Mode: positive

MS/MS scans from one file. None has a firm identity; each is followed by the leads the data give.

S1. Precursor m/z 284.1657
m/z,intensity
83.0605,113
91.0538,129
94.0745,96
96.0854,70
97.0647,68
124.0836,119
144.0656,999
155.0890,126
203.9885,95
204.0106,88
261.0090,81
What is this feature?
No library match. Formula: undetermined. Low-mass fragments fit 97.0647 C6H9O+, 91.0538 C7H7+, 83.0605 C4H7N2+.

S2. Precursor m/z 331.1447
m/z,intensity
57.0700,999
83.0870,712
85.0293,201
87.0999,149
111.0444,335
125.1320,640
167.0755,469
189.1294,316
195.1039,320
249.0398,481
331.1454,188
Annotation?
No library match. Formula: undetermined. Low-mass fragments fit 125.1320 C9H17+, 111.0444 C6H7O2+, 57.0700 C4H9+.

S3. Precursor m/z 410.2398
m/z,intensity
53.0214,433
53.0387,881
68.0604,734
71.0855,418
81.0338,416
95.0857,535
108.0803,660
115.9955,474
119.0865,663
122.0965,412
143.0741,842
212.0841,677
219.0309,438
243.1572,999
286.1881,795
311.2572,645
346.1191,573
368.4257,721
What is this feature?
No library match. Formula: undetermined. Low-mass fragments fit 122.0965 C8H12N+, 108.0803 C7H10N+, 95.0857 C7H11+, 81.0338 C5H5O+, 71.0855 C5H11+, 53.0387 C4H5+.

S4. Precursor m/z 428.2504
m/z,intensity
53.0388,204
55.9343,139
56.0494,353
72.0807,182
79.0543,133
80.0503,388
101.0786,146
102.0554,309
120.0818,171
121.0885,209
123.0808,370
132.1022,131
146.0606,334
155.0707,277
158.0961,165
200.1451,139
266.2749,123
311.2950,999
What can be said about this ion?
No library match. Formula: undetermined. Low-mass fragments fit 158.0961 C11H12N+, 155.0707 C8H11O3+, 132.1022 C6H14NO2+, 123.0808 C8H11O+, 102.0554 C4H8NO2+, 79.0543 C6H7+, 72.0807 C4H10N+, 56.0494 C3H6N+, 53.0388 C4H5+.

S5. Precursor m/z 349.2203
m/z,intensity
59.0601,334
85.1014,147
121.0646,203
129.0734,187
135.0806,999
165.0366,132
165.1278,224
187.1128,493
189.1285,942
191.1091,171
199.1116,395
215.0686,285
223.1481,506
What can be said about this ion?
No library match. Formula: undetermined. Low-mass fragments fit 165.1278 C11H17O+, 135.0806 C9H11O+, 121.0646 C8H9O+, 85.1014 C6H13+, 59.0601 C2H7N2+.

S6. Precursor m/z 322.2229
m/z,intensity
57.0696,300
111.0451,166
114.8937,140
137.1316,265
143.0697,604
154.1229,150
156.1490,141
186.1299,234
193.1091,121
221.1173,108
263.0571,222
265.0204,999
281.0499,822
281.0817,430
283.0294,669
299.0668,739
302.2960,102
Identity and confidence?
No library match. Formula: undetermined. Low-mass fragments fit 156.1490 C8H18N3+, 57.0696 C4H9+.

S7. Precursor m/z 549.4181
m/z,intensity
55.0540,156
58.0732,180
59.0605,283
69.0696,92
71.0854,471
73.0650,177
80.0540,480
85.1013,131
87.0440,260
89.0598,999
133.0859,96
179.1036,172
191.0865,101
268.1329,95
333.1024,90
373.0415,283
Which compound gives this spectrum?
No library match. Formula: undetermined. Low-mass fragments fit 133.0859 C6H13O3+, 89.0598 C4H9O2+, 87.0440 C4H7O2+, 85.1013 C6H13+, 73.0650 C4H9O+, 71.0854 C5H11+, 69.0696 C5H9+, 59.0605 C2H7N2+, 55.0540 C4H7+.

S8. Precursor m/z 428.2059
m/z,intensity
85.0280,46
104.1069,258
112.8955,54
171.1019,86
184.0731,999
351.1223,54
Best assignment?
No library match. Ranked ion formulas (unconfirmed): C24H30NO6+ 0.14. Low-mass fragments fit 171.1019 C9H15O3+, 104.1069 C5H14NO+.

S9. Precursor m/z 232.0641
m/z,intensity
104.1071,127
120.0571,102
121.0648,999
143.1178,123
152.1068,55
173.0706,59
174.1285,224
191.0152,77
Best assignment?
Ion formula probably C9H14NO4S+. The call may need more than this one scan. (p = 0.84).
Peak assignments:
152.1068 = C9H14NO+
121.0648 = C8H9O+
120.0571 = C8H8O+•

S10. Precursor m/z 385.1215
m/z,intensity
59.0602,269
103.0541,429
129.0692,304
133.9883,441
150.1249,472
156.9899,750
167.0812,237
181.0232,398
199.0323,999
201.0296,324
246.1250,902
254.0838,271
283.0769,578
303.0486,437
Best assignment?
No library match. Formula: undetermined. Low-mass fragments fit 129.0692 C10H9+, 103.0541 C8H7+, 59.0602 C2H7N2+.

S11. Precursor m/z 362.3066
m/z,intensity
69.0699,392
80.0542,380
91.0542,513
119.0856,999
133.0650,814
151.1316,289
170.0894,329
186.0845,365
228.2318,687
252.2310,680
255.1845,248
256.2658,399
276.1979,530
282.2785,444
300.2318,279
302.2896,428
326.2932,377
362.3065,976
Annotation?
Ion formula probably C23H40NO2+. (p = 0.84).
Peak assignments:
362.3065 = precursor
300.2318 = C20H30NO+
282.2785 = C18H36NO+
252.2310 = C16H30NO+
228.2318 = C14H30NO+
133.0650 = C9H9O+
119.0856 = C9H11+
91.0542 = C7H7+
69.0699 = C5H9+

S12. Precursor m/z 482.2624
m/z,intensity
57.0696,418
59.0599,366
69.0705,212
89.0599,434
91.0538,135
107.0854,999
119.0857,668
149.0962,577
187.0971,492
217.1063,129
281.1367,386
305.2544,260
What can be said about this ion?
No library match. Formula: undetermined. Low-mass fragments fit 149.0962 C10H13O+, 119.0857 C9H11+, 107.0854 C8H11+, 91.0538 C7H7+, 89.0599 C4H9O2+, 69.0705 C5H9+, 59.0599 C2H7N2+, 57.0696 C4H9+.

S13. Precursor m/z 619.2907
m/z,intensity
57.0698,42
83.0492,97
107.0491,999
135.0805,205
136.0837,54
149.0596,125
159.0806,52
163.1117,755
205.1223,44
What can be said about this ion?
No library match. Ranked ion formulas (unconfirmed): C36H43O9+ 0.56. The first would be C36H42O9 as [M+H]+. Under C36H43O9+: peaks explained: 205.1223 C13H17O2+, 163.1117 C11H15O+, 159.0806 C11H11O+, 149.0596 C9H9O2+, 135.0805 C9H11O+, 107.0491 C7H7O+, 83.0492 C5H7O+, 57.0698 C4H9+.

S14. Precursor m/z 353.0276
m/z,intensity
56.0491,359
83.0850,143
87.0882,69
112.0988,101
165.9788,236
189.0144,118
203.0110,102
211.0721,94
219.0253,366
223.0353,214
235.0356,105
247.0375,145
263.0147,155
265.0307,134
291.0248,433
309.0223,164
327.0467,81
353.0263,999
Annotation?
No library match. Formula: undetermined. Low-mass fragments fit 83.0850 C6H11+, 56.0491 C3H6N+.

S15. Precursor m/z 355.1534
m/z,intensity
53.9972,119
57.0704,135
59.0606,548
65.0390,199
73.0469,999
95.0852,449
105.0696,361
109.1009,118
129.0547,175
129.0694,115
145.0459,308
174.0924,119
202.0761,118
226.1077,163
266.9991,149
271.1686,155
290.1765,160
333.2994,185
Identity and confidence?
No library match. Formula: undetermined. Low-mass fragments fit 129.0694 C10H9+, 129.0547 C6H9O3+, 109.1009 C8H13+, 105.0696 C8H9+, 95.0852 C7H11+, 65.0390 C5H5+, 59.0606 C2H7N2+, 57.0704 C4H9+.

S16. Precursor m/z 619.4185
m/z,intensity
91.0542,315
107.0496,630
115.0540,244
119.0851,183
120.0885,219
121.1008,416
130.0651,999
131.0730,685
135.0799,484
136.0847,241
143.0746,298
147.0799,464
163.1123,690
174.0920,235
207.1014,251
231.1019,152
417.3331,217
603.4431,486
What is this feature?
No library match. Formula: undetermined. Low-mass fragments fit 163.1123 C11H15O+, 130.0651 C9H8N+, 121.1008 C9H13+, 119.0851 C9H11+, 115.0540 C9H7+, 107.0496 C7H7O+, 91.0542 C7H7+.

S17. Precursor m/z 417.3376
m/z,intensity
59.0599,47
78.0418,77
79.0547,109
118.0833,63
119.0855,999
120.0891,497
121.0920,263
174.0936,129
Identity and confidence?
C27H45O3+; most likely C27H44O3 as [M+H]+. No structure assigned. Likely class: Steroids and steroid derivatives. (p = 0.85).
Structure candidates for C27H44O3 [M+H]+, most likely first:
Secalciferol, C=C1CCC(O)CC1=CC=C1CCCC2(C)C1CCC2C(C)CCC(O)C(C)(C)O (30%)
7alpha,26-dihydroxycholest-4-en-3-one, CC(CO)CCCC(C)C1CCC2C3C(O)CC4=CC(=O)CCC4(C)C3CCC12C (19%)
CC(CCCC(C)(O)CO)C1CCC2C3CCC4=CC(=O)CCC4(C)C3CCC12C (11%)
5alpha,8alpha-epidioxycholest-6-en-3beta-ol, CC(C)CCCC(C)C1CCC2C1(C)CCC1C23C=CC2(CC(O)CCC12C)OO3 (8%)
CC12CCC(=O)C=C1CC(CCCCCCCO)C1C2CCC2(C)C1CCC2(C)O (7%)
none of these (25%)
Peak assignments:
119.0855 = C9H11+
79.0547 = C6H7+

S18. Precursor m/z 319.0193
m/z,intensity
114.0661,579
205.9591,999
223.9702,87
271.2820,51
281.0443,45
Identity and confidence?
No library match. Ranked ion formulas (unconfirmed): C13H12BrN4O+ 0.53. The first would be C13H11BrN4O as [M+H]+. Under C13H12BrN4O+: main product ions: 223.9702 C9H7BrNO+, 205.9591 C9H5BrN+, 114.0661 C4H8N3O+.

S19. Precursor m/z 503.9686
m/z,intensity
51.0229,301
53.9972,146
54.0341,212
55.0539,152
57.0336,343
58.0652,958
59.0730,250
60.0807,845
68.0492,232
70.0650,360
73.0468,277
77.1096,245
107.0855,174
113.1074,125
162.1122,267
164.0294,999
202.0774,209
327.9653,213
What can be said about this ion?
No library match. Formula: undetermined. Low-mass fragments fit 113.1074 C6H13N2+, 107.0855 C8H11+, 70.0650 C4H8N+, 68.0492 C4H6N+, 60.0807 C3H10N+, 58.0652 C3H8N+, 57.0336 C3H5O+, 55.0539 C4H7+, 54.0341 C3H4N+, 51.0229 C4H3+.

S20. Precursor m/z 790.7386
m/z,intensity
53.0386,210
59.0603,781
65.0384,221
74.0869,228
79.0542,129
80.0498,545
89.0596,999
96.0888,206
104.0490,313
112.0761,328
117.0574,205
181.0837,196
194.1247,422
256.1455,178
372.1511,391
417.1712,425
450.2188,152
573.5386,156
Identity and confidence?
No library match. Formula: undetermined. Low-mass fragments fit 112.0761 C6H10NO+, 104.0490 C7H6N+, 89.0596 C4H9O2+, 80.0498 C5H6N+, 79.0542 C6H7+, 65.0384 C5H5+, 59.0603 C2H7N2+, 53.0386 C4H5+.

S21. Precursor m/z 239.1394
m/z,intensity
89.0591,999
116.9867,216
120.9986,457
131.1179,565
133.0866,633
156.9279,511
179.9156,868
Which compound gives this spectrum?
[M+H]+ of C12H18N2O3; best candidate, uncertain: Secobarbital, C=CCC1(C(C)CCC)C(O)=NC(=O)N=C1O. (p = 0.52).
Structure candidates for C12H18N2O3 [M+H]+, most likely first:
Secobarbital, C=CCC1(C(C)CCC)C(O)=NC(=O)N=C1O (52%)
none of these (48%)
Peak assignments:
131.1179 = C6H15N2O+

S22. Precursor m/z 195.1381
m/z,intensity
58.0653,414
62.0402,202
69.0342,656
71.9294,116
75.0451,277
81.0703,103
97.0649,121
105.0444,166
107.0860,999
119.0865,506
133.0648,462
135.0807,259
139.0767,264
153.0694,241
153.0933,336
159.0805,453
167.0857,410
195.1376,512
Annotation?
Ion formula C12H19O2+; adduct and structure open.

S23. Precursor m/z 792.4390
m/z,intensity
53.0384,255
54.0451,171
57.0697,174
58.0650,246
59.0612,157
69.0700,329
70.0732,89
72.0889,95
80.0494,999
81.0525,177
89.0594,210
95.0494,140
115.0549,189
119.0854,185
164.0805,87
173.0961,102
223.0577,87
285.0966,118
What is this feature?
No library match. Formula: undetermined. Low-mass fragments fit 119.0854 C9H11+, 115.0549 C9H7+, 95.0494 C6H7O+, 89.0594 C4H9O2+, 80.0494 C5H6N+, 69.0700 C5H9+, 58.0650 C3H8N+, 57.0697 C4H9+, 53.0384 C4H5+.

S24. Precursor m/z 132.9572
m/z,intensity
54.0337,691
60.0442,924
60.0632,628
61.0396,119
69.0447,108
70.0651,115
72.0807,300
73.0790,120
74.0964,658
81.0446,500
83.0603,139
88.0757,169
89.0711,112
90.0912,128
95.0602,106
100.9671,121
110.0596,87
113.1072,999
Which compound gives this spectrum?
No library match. Formula: undetermined.

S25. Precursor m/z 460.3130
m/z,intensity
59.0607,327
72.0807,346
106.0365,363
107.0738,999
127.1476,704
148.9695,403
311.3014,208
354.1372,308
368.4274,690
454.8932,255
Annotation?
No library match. Formula: undetermined. Low-mass fragments fit 127.1476 C9H19+, 72.0807 C4H10N+, 59.0607 C2H7N2+.
